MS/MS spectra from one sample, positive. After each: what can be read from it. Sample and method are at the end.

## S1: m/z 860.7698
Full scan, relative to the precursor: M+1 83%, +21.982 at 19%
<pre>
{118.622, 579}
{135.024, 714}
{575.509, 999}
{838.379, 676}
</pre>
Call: Tentative composition C54H102NO6+. RT = 1465 s Energy setting: 30.

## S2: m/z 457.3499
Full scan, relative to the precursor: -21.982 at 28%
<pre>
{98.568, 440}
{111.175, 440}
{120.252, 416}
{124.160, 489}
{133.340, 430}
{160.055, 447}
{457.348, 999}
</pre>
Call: The ion is C24H50NaO6+. This ion alone may not settle the call. Much of the strong signal is not assigned to this ion. RT = 1466 s Energy setting: 30.

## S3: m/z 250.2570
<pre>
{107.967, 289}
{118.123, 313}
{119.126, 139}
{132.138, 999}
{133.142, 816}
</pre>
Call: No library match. Formula: undetermined. RT = 1466 s Energy setting: 30.

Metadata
Species: Caenorhabditis elegans
MS platform: Thermo Orbitrap ID-X Tribrid
Medium: NGM plates with OP50, 51 mM NaCl
Material: whole worms (day 1 adults)
Genotype: wild type
Method: positive mode lipidomics, C18
Time: day 1 adult
Run details: sample source: C.Elegans tissue
Dataset: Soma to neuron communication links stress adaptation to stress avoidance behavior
